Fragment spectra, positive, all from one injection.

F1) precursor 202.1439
132.101;999 C6H14NO2+
86.095;587
156.137;153
133.103;111
202.145;51 C10H20NO3+ (precursor)
184.133;48 C10H18NO2+
87.099;47
109.103;25
159.101;21
170.059;17
180.077;16
175.917;16
119.087;16
149.062;14
168.019;14
99.060;14
157.051;14
173.046;14
182.057;14
147.062;14
162.035;14
116.967;13
117.052;13
141.020;12
185.060;12
171.076;12
130.061;11
170.099;11
95.086;11
175.083;11
187.965;10
Likely formula C10H19NO3 ([M+H]+, ion C10H20NO3+). Likely class: Carboxylic acids and derivatives. A better scan would help confirm this. Estimated probability 0.93. Retention 2.9 min.

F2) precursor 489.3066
86.097;999 C5H12N+
120.080;821 C8H10N+
489.307;653 C26H41N4O5+ (precursor)
211.146;423
279.172;417 C15H23N2O3+
376.226;381
183.147;279
159.090;222
229.157;210 C14H19N3+•
188.068;166
213.155;152
263.143;142 C19H19O+
324.231;142
187.143;141 C9H19N2O2+
84.080;135 C5H10N+
144.082;130
166.087;112 C9H12NO2+
132.103;108
245.129;100 C14H17N2O2+
129.101;95
199.183;95
130.063;92
114.100;85
123.046;85
227.176;80 C12H23N2O2+
302.148;79
132.078;74
170.056;74 C6H8N3O3+
98.060;72 C5H8NO+
327.158;70
211.052;69
185.169;68
156.081;64 C11H10N+
356.135;63
195.099;63 C6H15N2O5+
128.102;62
Likely formula C26H40N4O5 ([M+H]+, ion C26H41N4O5+). Estimated probability 0.89. Retention 2.9 min.

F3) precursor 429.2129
159.092;999 C10H11N2+
188.071;996 C11H10NO2+
205.096;891 C11H13N2O2+
86.096;599 C5H12N+
130.065;542 C9H8N+
146.061;456 C9H8NO+
270.124;425 C15H16N3O2+
132.080;407 C9H10N+
272.176;386 C16H22N3O+
144.080;351 C10H10N+
298.119;327 C16H16N3O3+
187.087;296 C11H11N2O+
132.102;289 C6H14NO2+
170.061;289 C11H8NO+
197.130;277 C10H17N2O2+
300.172;177 C17H22N3O2+
125.071;117 C6H9N2O+
120.082;115 C8H10N+
115.054;114 C9H7+
118.066;114 C8H8N+
143.072;113
200.144;106 C14H18N+
142.067;105
169.076;100 C11H9N2+
414.233;87
245.187;86
225.127;79 C16H17O+
280.105;79
189.073;79
227.115;78 C9H15N4O3+
160.091;76
117.058;76
206.098;71
255.154;65
273.180;65
145.080;62
Likely formula C22H28N4O5 ([M+H]+, ion C22H29N4O5+). Estimated probability 0.84. Retention 2.9 min.

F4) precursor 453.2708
229.155;999 C11H21N2O3+
86.096;950 C5H12N+
120.080;363
132.081;260 C9H10N+
258.162;251 C15H20N3O+
451.194;233
110.070;203
170.059;180 C9H6N4+•
144.079;166
159.091;144
155.070;141 C8H11O3+
303.116;134
230.159;126
116.071;124 C5H10NO2+
129.103;123 C6H13N2O+
150.092;122 C9H12NO+
132.100;119
166.082;119 C4H12N3O4+
245.185;110 C12H25N2O3+
286.162;110
105.072;99
163.101;92
211.140;87 C6H19N4O4+
95.085;83
141.062;80
320.198;75 C17H26N3O3+
173.083;74 C9H9N4+
140.000;73
183.090;73
128.105;72
435.209;72
136.048;71
133.084;70
162.090;70
241.138;70 C8H21N2O6+
121.087;69
Likely formula C22H36N4O6 ([M+H]+, ion C22H37N4O6+). A better scan would help confirm this. Estimated probability 0.74. Retention 2.9 min.

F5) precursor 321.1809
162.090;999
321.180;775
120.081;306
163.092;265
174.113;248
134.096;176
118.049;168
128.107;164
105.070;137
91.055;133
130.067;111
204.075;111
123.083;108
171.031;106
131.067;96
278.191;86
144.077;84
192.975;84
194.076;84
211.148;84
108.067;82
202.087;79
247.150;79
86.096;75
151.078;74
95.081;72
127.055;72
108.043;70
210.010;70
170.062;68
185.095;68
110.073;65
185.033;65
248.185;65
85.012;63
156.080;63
Likely formula C17H24N2O4 ([M+H]+, ion C17H25N2O4+). Retention 2.9 min.

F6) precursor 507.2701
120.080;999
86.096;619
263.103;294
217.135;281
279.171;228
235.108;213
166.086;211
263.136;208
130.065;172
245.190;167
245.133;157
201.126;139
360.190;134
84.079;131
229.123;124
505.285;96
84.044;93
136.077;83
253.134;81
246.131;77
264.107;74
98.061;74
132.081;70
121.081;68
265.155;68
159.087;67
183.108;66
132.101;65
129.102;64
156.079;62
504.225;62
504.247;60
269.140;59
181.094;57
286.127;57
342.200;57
Formula candidates: C26H39N2O8+ 0.21. Small ions: 136.077 C8H10NO+, 132.081 C9H10N+, 130.065 C9H8N+, 86.096 C5H12N+, 84.044 C4H6NO+. Retention 2.9 min.

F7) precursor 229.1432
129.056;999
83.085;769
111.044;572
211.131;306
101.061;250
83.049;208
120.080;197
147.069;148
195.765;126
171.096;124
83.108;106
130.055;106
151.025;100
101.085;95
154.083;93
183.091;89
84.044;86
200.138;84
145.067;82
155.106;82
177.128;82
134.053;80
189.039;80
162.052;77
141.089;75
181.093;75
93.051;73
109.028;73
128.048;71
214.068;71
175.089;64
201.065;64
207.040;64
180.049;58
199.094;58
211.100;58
Formula candidates: C12H21O4+ 0.85. Top candidate: [M+H]+ of C12H20O4. Assuming C12H21O4+: fragments: 129.056 C6H9O3+, 111.044 C6H7O2+, 109.028 C6H5O2+, 83.085 C6H11+, 83.049 C5H7O+. Losses from the precursor: C6H10O4 to 83.085. Retention 2.9 min.

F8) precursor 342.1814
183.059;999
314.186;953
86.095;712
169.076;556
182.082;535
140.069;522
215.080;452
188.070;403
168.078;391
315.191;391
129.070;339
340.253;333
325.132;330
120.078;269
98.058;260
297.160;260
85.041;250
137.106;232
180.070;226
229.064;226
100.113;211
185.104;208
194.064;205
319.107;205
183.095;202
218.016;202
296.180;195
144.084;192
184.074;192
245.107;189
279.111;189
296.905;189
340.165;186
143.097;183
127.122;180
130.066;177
The ion is C19H24N3O3+. A better scan would help confirm this. Retention 2.9 min.

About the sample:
Source: Eggerthella lenta
Mass spectrometer: maXis
Preparation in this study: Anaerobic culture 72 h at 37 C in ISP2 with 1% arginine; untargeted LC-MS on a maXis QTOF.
This injection: strain: CC82BHI2; setting: anaerobic, 37 C; time: 72 h; method: maXis; medium: ISP2 with 1% arginine
Project: UCSF E lenta cultures of 30 isolates
Keywords: culture
